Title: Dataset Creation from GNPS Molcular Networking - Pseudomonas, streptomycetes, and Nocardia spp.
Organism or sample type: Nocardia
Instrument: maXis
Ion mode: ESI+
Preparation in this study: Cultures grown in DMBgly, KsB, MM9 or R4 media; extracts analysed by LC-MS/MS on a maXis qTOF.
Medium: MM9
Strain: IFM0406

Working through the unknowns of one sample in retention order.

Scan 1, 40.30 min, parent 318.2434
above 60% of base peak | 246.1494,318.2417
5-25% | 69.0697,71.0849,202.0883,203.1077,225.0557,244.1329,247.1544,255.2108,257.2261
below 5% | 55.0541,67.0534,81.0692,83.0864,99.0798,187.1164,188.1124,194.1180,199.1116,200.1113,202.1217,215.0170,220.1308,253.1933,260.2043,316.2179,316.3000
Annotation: The ion is C18H33NNaO2+. This ion alone may not settle the call.

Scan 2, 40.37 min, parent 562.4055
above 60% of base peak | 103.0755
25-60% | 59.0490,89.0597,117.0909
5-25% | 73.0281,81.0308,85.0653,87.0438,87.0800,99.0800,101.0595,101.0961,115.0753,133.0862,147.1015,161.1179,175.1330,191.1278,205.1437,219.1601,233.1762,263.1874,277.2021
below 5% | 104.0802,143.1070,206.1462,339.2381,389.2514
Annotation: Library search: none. No confident formula. Fragments with one fitting formula: 161.1179 C8H17O3+, 89.0597 C4H9O2+, 87.0438 C4H7O2+, 73.0281 C3H5O2+, 59.0490 C3H7O+.

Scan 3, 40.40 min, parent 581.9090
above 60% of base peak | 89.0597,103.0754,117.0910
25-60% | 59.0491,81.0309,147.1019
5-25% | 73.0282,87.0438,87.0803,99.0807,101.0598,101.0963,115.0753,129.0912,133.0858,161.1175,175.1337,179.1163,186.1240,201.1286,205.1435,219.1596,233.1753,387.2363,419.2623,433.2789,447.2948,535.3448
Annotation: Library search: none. No confident formula. Fragments with one fitting formula: 89.0597 C4H9O2+, 87.0438 C4H7O2+, 73.0282 C3H5O2+, 59.0491 C3H7O+.

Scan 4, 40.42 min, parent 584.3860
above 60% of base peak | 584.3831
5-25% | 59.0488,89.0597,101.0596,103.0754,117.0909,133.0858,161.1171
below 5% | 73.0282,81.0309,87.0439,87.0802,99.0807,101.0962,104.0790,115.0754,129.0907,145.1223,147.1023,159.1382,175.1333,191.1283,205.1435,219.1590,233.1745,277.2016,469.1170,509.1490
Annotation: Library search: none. Tentative formulas, best first: C31H54NO9+ 0.41. Fragments with one fitting formula: 147.1023 C7H15O3+, 89.0597 C4H9O2+, 87.0439 C4H7O2+, 73.0282 C3H5O2+, 59.0488 C3H7O+.

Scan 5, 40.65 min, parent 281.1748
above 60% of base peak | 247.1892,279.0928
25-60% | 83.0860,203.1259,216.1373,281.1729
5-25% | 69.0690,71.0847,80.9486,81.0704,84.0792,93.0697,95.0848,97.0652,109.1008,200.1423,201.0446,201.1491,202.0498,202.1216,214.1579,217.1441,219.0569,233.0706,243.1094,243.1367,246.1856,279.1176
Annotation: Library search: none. No confident formula. Neutral losses: C6H6 to 203.1259. Fragments with one fitting formula: 109.1008 C8H13+, 93.0697 C7H9+, 83.0860 C6H11+, 81.0704 C6H9+, 71.0847 C5H11+, 69.0690 C5H9+.

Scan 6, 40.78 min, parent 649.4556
above 60% of base peak | 649.4504 [C32H66NaO11+ (precursor)]
25-60% | 89.0596 [C4H9O2+],103.0754 [C5H11O2+]
5-25% | 59.0489 [C3H7O+],81.0311 [C3H6NaO+],87.0438 [C4H7O2+],87.0804 [C5H11O+],99.0801 [C6H11O+],101.0601 [C5H9O2+],101.0962 [C6H13O+],115.0753 [C6H11O2+],117.0911 [C6H13O2+],133.0854 [C6H13O3+],205.1434 [C10H21O4+],219.1594 [C11H23O4+],375.2362 [C17H36NaO7+],433.2777 [C20H42NaO8+],477.3054 [C22H46NaO9+],647.4126
below 5% | 85.0645 [C5H9O+],147.1025 [C7H15O3+],361.2197 [C16H34NaO7+],371.2399 [C18H36NaO6+],405.2462 [C18H38NaO8+],419.2623 [C19H40NaO8+],491.3203 [C23H48NaO9+],535.3468 [C25H52NaO10+],593.3880 [C28H58NaO11+ (loss of C4H8)]
Annotation: Tentative composition C32H66NaO11+. This ion alone may not settle the call.

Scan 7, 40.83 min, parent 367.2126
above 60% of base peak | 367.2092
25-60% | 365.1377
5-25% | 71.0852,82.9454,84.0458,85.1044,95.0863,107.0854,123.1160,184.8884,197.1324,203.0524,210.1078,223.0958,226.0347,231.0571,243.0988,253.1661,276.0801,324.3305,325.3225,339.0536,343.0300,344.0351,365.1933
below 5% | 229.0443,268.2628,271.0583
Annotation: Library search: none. No confident formula. Fragments with one fitting formula: 107.0854 C8H11+, 95.0863 C7H11+, 71.0852 C5H11+.

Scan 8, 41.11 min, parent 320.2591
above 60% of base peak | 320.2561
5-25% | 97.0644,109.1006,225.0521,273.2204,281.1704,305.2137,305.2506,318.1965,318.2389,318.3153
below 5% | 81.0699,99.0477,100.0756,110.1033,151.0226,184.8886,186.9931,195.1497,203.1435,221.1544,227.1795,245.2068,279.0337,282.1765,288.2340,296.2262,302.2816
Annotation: The ion is C18H35NNaO2+. This ion alone may not settle the call.

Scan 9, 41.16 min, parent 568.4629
above 60% of base peak | 368.3530 [C23H46NO2+]
25-60% | 369.3559
5-25% | 59.0490 [C3H7O+],89.0598,103.0754 [C5H11O2+],117.0915 [C6H13O2+],123.1169 [C9H15+],133.0858,311.2953 [C20H39O2+],568.4576 [C33H62NO6+ (precursor)]
below 5% | 73.0284,81.0310,81.0698,87.0441,87.0803,99.0802,101.0598 [C5H9O2+],101.0960,115.0756,147.1019,161.1173,205.1438,227.2013,312.2987,328.3223,370.3587,394.3702 [C25H48NO2+],395.3725
Annotation: Ion C33H62NO6+, likely [M+H]+ of C33H61NO6; structure open.
Possible structures for C33H61NO6 [M+H]+ (probability): CCCCCCCCCCCCCCCCCC(=O)OCCN1C(C)(C)CC(OC(=O)CCC(=O)O)CC1(C)C (in silico), p=0.22; other, p=0.78

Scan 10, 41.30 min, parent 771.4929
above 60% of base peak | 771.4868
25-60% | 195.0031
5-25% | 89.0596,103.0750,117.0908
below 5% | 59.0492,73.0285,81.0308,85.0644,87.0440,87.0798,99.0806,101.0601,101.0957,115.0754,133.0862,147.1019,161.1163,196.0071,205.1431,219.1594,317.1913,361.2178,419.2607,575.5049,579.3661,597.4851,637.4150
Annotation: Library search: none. No confident formula. Fragments with one fitting formula: 89.0596 C4H9O2+, 87.0440 C4H7O2+, 73.0285 C3H5O2+, 59.0492 C3H7O+.

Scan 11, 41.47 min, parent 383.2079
above 60% of base peak | 383.2046 [C18H32NaO7+ (precursor)]
25-60% | 267.1198 [C12H20NaO5+]
5-25% | 207.0623 [C9H12NaO4+],281.1366,327.1414 [C14H24NaO7+ (loss of C4H8)],328.1425
below 5% | 67.0538 [C5H7+],69.0330 [C4H5O+],89.0588 [C4H9O2+],95.0851 [C7H11+],109.1011 [C8H13+],114.0911,171.0589,179.0379,215.1656 [C12H23O3+],219.1217 [C10H19O5+],225.0734 [C9H14NaO5+],229.1923,231.0864 [C10H15O6+],236.2390,268.1269,282.1412,293.1106,300.0922,302.2154,322.2356,324.3241,381.2650
Annotation: [M+Na]+ of C18H32O7; best candidate, uncertain: Tributyl citrate, CCCCOC(=O)CC(O)(CC(=O)OCCCC)C(=O)OCCCC.
Possible structures for C18H32O7 [M+Na]+ (probability): Tributyl citrate, CCCCOC(=O)CC(O)(CC(=O)OCCCC)C(=O)OCCCC, p=0.61; tributan-2-yl 2-hydroxypropane-1,2,3-tricarboxylate, CCC(C)OC(=O)CC(O)(CC(=O)OC(C)CC)C(=O)OC(C)CC, p=0.06; C#CCOCCOCCOCCOCCOCCC(=O)OC(C)(C)C, p=0.06; CCCCCCCCOC(=O)CC(O)(CC(=O)OCCCC)C(=O)O, p=0.04; other, p=0.23

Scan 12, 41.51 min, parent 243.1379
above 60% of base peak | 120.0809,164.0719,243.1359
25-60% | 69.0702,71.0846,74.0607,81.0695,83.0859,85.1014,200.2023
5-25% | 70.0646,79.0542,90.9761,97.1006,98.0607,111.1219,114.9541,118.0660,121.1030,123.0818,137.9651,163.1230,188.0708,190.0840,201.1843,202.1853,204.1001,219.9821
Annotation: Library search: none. No confident formula. Fragments with one fitting formula: 163.1230 C10H15N2+, 120.0809 C8H10N+, 97.1006 C7H13+, 85.1014 C6H13+, 83.0859 C6H11+, 81.0695 C6H9+, 79.0542 C6H7+, 71.0846 C5H11+, 70.0646 C4H8N+, 69.0702 C5H9+.

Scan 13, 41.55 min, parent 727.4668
above 60% of base peak | 727.4608 [C37H68NaO12+ (precursor)]
5-25% | 89.0597 [C4H9O2+],103.0755 [C5H11O2+]
below 5% | 59.0488 [C3H7O+],73.0283 [C3H5O2+],81.0309 [C3H6NaO+],85.0650 [C5H9O+],87.0439 [C4H7O2+],87.0799 [C5H11O+],97.0646 [C6H9O+],99.0805 [C6H11O+],101.0602 [C5H9O2+],101.0956 [C6H13O+],115.0754 [C6H11O2+],117.0914 [C6H13O2+],133.0857 [C6H13O3+],147.1007 [C7H15O3+],161.1168 [C8H17O3+],175.1321 [C9H19O3+],205.1429 [C10H21O4+],219.1587 [C11H23O4+],433.2776,477.3042,491.3187,521.3314,549.3615,593.3859,651.4293
Annotation: Ion C37H68NaO12+, likely [M+Na]+ of C37H68O12; structure open. This ion alone may not settle the call.

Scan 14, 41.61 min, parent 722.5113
above 60% of base peak | 89.0596 [C4H9O2+],291.2322 [C19H31O2+],549.4897 [C35H65O4+]
25-60% | 103.0756 [C5H11O2+],133.0862 [C6H13O3+],247.2057 [C17H27O+],550.4918
5-25% | 59.0490 [C3H7O+],73.0644 [C4H9O+],81.0311,85.1012 [C6H13+],87.0441 [C4H7O2+],87.0801 [C5H11O+],101.0598 [C5H9O2+],101.0962 [C6H13O+],115.0753 [C6H11O2+],117.0913 [C6H13O2+],129.0908 [C7H13O2+],131.0702 [C6H11O3+],147.1020 [C7H15O3+],177.1122 [C8H17O4+],209.1170 [C12H17O3+],239.2368 [C16H31O+],289.2526 [C20H33O+],292.2337,335.2575 [C21H35O3+],549.3599 [C28H53O10+],551.5007 [C35H67O4+]
Annotation: Ion C37H72NO12+, likely [M+NH4]+ of C37H68O12; structure open.
Possible structures for C37H68O12 [M+NH4]+ (probability): CCCCCCCCCc1ccc(OCCOCCOCCOCCOCCOCCOCCOCCOCCOCCOCCO)cc1, p=0.48; other, p=0.52

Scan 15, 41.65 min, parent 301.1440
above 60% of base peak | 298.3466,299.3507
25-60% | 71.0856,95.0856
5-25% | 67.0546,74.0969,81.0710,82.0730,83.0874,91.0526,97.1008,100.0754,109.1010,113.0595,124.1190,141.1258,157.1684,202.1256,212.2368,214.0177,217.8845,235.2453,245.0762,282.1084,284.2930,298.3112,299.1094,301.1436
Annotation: Tentative composition C16H22NaO4+.

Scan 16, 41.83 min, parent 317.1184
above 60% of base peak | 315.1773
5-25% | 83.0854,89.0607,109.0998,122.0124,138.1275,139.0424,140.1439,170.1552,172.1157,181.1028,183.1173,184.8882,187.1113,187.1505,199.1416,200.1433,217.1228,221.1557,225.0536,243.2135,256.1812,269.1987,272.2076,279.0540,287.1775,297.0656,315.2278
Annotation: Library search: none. No confident formula. Fragments with one fitting formula: 170.1552 C10H20NO+, 140.1439 C9H18N+, 138.1275 C9H16N+, 89.0607 C4H9O2+, 83.0854 C6H11+.

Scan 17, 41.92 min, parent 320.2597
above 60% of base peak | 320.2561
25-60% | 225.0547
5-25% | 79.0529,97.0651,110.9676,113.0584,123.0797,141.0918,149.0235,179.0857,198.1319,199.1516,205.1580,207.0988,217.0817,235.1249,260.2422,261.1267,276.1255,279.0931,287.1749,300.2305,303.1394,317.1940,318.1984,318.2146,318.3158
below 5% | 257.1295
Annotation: Tentative composition C18H35NNaO2+. This ion alone may not settle the call.

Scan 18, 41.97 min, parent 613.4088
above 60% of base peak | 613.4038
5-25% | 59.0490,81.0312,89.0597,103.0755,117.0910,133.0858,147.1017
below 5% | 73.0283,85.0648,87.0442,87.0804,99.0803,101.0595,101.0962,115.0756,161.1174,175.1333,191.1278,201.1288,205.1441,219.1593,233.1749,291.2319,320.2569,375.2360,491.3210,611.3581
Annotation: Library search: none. No confident formula. Fragments with one fitting formula: 89.0597 C4H9O2+, 87.0442 C4H7O2+, 73.0283 C3H5O2+, 59.0490 C3H7O+.

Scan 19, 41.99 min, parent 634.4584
above 60% of base peak | 89.0598 [C4H9O2+]
25-60% | 87.0440 [C4H7O2+],103.0756 [C5H11O2+],117.0911 [C6H13O2+],133.0861 [C6H13O3+],247.2058 [C17H27O+],291.2324 [C19H31O2+]
5-25% | 59.0490 [C3H7O+],71.0857 [C5H11+],73.0283 [C3H5O2+],81.0310,85.0646 [C5H9O+],85.1013 [C6H13+],99.0805 [C6H11O+],101.0600 [C5H9O2+],115.0757 [C6H11O2+],147.1019 [C7H15O3+],161.1175 [C8H17O3+],165.0914 [C10H13O2+],177.1131 [C8H17O4+],292.2351,389.2529 [C20H37O7+],433.2780 [C22H41O8+],447.2933 [C23H43O8+],477.3053 [C24H45O9+],491.3188 [C25H47O9+],505.3338 [C26H49O9+],607.4017
Annotation: [M+NH4]+ of C33H60O10, probably Nonoxynol-9, CCCCCCCCCc1ccc(OCCOCCOCCOCCOCCOCCOCCOCCOCCO)cc1.
Possible structures for C33H60O10 [M+NH4]+ (probability): Nonoxynol-9, CCCCCCCCCc1ccc(OCCOCCOCCOCCOCCOCCOCCOCCOCCO)cc1, p=0.77; CCC(C)CCC(CC)c1ccc(OCCOCCOCCOCCOCCOCCOCCOCCOCCO)cc1, p=0.06; CCC(C)CC(C)(CC)c1ccc(OCCOCCOCCOCCOCCOCCOCCOCCOCCO)cc1, p=0.03; other, p=0.14
